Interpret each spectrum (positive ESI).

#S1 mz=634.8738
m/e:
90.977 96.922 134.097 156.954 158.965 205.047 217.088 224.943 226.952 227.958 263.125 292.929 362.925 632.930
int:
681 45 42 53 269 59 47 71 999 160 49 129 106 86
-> Likely inorganic or metal-containing ion. (p = 0.80). Retention time: 21.4 min.

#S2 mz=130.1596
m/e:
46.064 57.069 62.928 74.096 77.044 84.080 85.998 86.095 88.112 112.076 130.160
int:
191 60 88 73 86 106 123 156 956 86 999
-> Ion formula C8H20N+; adduct and structure open. Likely class: Organonitrogen compounds. This scan alone may not settle the call. (p = 0.96). Retention time: 21.4 min.
Fragment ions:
- m/z 57.069 C4H9+ (loss of C4H11N)
- m/z 74.096 C4H12N+ (loss of C4H8)
- m/z 88.112 C5H14N+ (loss of C3H6)
- m/z 130.160 precursor

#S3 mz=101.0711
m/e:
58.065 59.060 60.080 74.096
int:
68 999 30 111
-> Likely formula C4H8N2O ([M+H]+, ion C4H9N2O+). Likely class: Carboxylic acids and derivatives. (p = 0.82). Retention time: 21.5 min.
Fragment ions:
- m/z 58.065 C3H8N+ (loss of HNCO)
- m/z 59.060 C2H7N2+ (loss of C2H2O)
Possible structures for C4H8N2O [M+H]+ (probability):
- N-(1-aminoethylidene)acetamide, CC(=O)N=C(C)N: 0.20
- N-(methyliminomethyl)acetamide, CN=CNC(C)=O: 0.05
- something else: 0.75

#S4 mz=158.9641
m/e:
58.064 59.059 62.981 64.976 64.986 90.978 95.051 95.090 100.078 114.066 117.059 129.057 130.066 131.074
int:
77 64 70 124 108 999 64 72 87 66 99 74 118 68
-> Likely inorganic or metal-containing ion. (p = 0.80). Retention time: 21.5 min.

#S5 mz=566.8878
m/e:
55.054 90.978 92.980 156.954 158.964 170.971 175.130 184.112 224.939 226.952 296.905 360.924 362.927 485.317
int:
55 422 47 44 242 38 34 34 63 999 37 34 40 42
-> Likely inorganic or metal-containing ion. (p = 0.80). Retention time: 21.5 min.

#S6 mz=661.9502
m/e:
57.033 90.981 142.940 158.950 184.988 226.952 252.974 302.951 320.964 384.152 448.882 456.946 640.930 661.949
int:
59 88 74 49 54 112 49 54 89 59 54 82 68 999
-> Likely inorganic or metal-containing ion. (p = 0.65). Retention time: 21.5 min.

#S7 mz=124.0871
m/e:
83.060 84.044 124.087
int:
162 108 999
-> Ion formula C6H10N3+; adduct and structure open. Likely class: Diazines. This scan alone may not settle the call. (p = 0.97). Retention time: 21.6 min.
Fragment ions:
- m/z 83.060 C4H7N2+ (loss of C2H3N)
- m/z 124.087 precursor

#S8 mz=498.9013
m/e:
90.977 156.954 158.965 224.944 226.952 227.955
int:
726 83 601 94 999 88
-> Probably not a sample metabolite as such: salt cluster ion, C7H3O10F6Na6+. (p = 0.96). Retention time: 21.7 min.

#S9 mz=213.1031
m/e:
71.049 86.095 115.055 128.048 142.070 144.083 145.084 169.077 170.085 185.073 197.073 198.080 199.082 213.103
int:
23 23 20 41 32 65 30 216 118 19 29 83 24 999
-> Likely formula C13H12N2O ([M+H]+, ion C13H13N2O+). This scan alone may not settle the call. (p = 0.86). Retention time: 21.7 min.
Fragment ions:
- m/z 71.049 C4H7O+
- m/z 115.055 C9H7+ (loss of C4H6N2O)
- m/z 169.077 C11H9N2+ (loss of C2H4O)
- m/z 170.085 C11H10N2+•
- m/z 213.103 precursor
Possible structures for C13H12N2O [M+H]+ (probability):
- Harmine, COc1ccc2c(c1)[nH]c1c(C)nccc12: 0.31
- 6-Methoxyharman, COc1ccc2[nH]c3c(C)nccc3c2c1: 0.10
- something else: 0.59

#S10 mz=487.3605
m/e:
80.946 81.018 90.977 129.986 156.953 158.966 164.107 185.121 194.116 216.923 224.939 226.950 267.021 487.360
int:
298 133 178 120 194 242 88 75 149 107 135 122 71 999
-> Fragments with one fitting formula: 164.107 C10H14NO+. No confident formula. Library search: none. Retention time: 21.8 min.

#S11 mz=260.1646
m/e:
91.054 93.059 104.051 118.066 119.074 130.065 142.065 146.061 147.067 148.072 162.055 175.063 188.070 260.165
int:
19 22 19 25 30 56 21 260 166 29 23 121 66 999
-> Tentatively 2-heptyl-3-hydroxy-4(1H)-Quinolone, CCCCCCCc1nc2ccccc2c(O)c1O (C16H21NO2, [M+H]+). (p = 0.69). Retention time: 21.8 min.
Fragment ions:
- m/z 91.054 C7H7+
- m/z 104.051 C7H6N+
- m/z 118.066 C8H8N+
- m/z 130.065 C9H8N+
- m/z 142.065 C10H8N+
- m/z 146.061 C9H8NO+
- m/z 147.067 C9H9NO+•
- m/z 162.055 C9H8NO2+ (loss of C7H14)
- m/z 175.063 C10H9NO2+•
- m/z 188.070 C11H10NO2+ (loss of C5H12)
- m/z 260.165 precursor
Possible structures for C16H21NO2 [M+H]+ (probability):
- 2-heptyl-3-hydroxy-4(1H)-Quinolone, CCCCCCCc1nc2ccccc2c(O)c1O: 0.69
- something else: 0.31

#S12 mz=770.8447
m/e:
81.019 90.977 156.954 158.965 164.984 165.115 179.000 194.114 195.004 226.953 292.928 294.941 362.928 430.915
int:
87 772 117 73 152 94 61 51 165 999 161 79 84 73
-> Probably not a sample metabolite as such: salt cluster ion, C8H15O23P2Na10+. (p = 0.74). Retention time: 21.9 min.

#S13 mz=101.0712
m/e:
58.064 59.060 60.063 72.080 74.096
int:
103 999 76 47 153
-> Likely formula C4H8N2O ([M+H]+, ion C4H9N2O+). This scan alone may not settle the call. (p = 0.76). Retention time: 21.9 min.
Fragment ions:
- m/z 59.060 C2H7N2+ (loss of C2H2O)
Possible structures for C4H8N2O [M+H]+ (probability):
- N-(1-aminoethylidene)acetamide, CC(=O)N=C(C)N: 0.18
- N-(methyliminomethyl)acetamide, CN=CNC(C)=O: 0.04
- something else: 0.78

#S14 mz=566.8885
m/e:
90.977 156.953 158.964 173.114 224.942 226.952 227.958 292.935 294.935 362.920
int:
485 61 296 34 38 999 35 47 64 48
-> Likely inorganic or metal-containing ion. (p = 0.80). Retention time: 21.9 min.

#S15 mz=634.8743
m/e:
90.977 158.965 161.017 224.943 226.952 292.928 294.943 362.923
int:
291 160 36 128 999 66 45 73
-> Likely inorganic or metal-containing ion. (p = 0.80). Retention time: 22.0 min.

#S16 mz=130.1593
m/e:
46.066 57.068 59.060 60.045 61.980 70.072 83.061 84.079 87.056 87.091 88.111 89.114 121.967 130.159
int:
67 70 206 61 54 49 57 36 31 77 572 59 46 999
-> Ion formula C8H20N+; adduct and structure open. Likely class: Organonitrogen compounds. This scan alone may not settle the call. (p = 0.98). Retention time: 22.1 min.
Fragment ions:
- m/z 46.066 C2H8N+ (loss of C6H12)
- m/z 88.111 C5H14N+ (loss of C3H6)
- m/z 130.159 precursor

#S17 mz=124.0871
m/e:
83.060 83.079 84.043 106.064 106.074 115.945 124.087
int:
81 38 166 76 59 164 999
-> Ion formula C6H10N3+; adduct and structure open. This scan alone may not settle the call. Retention time: 22.1 min.

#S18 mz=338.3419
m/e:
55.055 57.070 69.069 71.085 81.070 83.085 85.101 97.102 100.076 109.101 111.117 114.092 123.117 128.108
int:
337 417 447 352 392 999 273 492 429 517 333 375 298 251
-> A weak lead: FA 22:1 amide, C22H43NO, [M+H]+. (p = 0.54). Retention time: 22.2 min.
Fragment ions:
- m/z 55.055 C4H7+
- m/z 57.070 C4H9+
- m/z 69.069 C5H9+
- m/z 71.085 C5H11+
- m/z 81.070 C6H9+
- m/z 83.085 C6H11+
- m/z 85.101 C6H13+
- m/z 97.102 C7H13+
- m/z 100.076 C5H10NO+
- m/z 109.101 C8H13+
- m/z 111.117 C8H15+
- m/z 114.092 C6H12NO+
- m/z 123.117 C9H15+
- m/z 128.108 C7H14NO+

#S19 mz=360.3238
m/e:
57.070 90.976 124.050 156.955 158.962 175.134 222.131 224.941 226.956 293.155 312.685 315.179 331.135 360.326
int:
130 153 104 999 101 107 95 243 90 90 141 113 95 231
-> Ion formula C22H43NNaO+; adduct and structure open. Another ion of the same compound would help confirm this. Some main peaks are unassigned, so the spectrum may be mixed. Retention time: 22.2 min.

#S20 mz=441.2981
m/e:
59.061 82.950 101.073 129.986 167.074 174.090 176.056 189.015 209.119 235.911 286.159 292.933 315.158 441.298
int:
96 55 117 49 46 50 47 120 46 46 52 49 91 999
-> Ion formula probably C26H42NaO4+. This scan alone may not settle the call. Retention time: 22.2 min.

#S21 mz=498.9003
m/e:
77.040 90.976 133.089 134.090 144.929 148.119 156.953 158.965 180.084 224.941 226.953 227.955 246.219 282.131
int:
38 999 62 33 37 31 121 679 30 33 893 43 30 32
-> Probably not a sample metabolite as such: salt cluster ion, C7H3O10F6Na6+. (p = 0.96). Retention time: 22.2 min.

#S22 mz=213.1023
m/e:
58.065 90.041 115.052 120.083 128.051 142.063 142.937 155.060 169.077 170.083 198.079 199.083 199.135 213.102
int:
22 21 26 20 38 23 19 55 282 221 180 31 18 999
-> Tentatively Harmine, COc1ccc2c(c1)[nH]c1c(C)nccc12 (C13H12N2O, [M+H]+). This scan alone may not settle the call. (p = 0.57). Retention time: 22.2 min.
Fragment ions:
- m/z 58.065 C3H8N+
- m/z 128.051 C9H6N+ (loss of C4H7NO)
- m/z 155.060 C10H7N2+ (loss of C3H6O)
- m/z 169.077 C11H9N2+ (loss of C2H4O)
- m/z 198.079 C12H10N2O+•
- m/z 213.102 precursor
Possible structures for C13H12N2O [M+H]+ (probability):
- Harmine, COc1ccc2c(c1)[nH]c1c(C)nccc12: 0.57
- 6-Methoxyharman, COc1ccc2[nH]c3c(C)nccc3c2c1: 0.13
- 7-methoxy-1-methyl-5H-pyrido[4,3-b]indole, COc1ccc2c(c1)[nH]c1ccnc(C)c12: 0.03
- something else: 0.27

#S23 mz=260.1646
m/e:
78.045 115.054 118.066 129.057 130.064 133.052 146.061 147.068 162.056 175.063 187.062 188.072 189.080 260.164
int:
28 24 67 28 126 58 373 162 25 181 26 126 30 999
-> Tentatively 2-heptyl-3-hydroxy-4(1H)-Quinolone, CCCCCCCc1nc2ccccc2c(O)c1O (C16H21NO2, [M+H]+). Likely class: Quinolines and derivatives. (p = 0.69). Retention time: 22.2 min.
Fragment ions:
- m/z 115.054 C9H7+
- m/z 118.066 C8H8N+
- m/z 133.052 C8H7NO+•
- m/z 146.061 C9H8NO+
- m/z 147.068 C9H9NO+•
- m/z 162.056 C9H8NO2+ (loss of C7H14)
- m/z 175.063 C10H9NO2+•
- m/z 260.164 precursor
Possible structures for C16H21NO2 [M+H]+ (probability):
- 2-heptyl-3-hydroxy-4(1H)-Quinolone, CCCCCCCc1nc2ccccc2c(O)c1O: 0.69
- something else: 0.31

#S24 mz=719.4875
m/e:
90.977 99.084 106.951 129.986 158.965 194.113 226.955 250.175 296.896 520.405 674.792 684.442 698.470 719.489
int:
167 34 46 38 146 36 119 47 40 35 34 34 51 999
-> Ion formula probably C38H72O10P+. This scan alone may not settle the call. Retention time: 22.2 min.

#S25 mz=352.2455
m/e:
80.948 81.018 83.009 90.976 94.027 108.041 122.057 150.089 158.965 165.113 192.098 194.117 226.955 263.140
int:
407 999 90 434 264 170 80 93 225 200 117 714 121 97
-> Ion formula probably C18H35NNaO4+. This scan alone may not settle the call. Retention time: 22.2 min.

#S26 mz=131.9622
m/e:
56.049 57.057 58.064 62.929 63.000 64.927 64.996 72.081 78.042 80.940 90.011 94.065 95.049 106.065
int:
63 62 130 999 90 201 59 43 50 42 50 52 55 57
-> Likely inorganic or metal-containing ion. (p = 0.80). Retention time: 22.3 min.

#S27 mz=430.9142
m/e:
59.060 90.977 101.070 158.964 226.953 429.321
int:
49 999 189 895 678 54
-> Probably not a sample metabolite as such: salt cluster ion, C6H6O12Na7+. (p = 0.84). Retention time: 22.3 min.

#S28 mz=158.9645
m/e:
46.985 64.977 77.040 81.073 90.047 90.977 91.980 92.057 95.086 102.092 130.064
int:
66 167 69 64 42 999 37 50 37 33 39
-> Likely inorganic or metal-containing ion. This scan alone may not settle the call. (p = 0.78). Retention time: 22.3 min.

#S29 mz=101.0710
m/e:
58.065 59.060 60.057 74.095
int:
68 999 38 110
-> Likely formula C4H8N2O ([M+H]+, ion C4H9N2O+). Likely class: Carboxylic acids and derivatives. (p = 0.81). Retention time: 22.3 min.
Fragment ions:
- m/z 58.065 C3H8N+ (loss of HNCO)
- m/z 59.060 C2H7N2+ (loss of C2H2O)
Possible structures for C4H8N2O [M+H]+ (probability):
- N-(1-aminoethylidene)acetamide, CC(=O)N=C(C)N: 0.20
- N-(methyliminomethyl)acetamide, CN=CNC(C)=O: 0.05
- something else: 0.75

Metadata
Organism or sample type: Pseudomonas aeruginosa
Instrument: timsTOF Pro
Preparation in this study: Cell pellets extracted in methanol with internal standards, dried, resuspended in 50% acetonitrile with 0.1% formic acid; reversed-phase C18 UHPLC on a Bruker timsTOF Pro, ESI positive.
Extract: methanol
Material: bacterial cell pellet
Medium: LB medium
Time: grown to OD600 about 2
Strain: isolate MHH16563
Method: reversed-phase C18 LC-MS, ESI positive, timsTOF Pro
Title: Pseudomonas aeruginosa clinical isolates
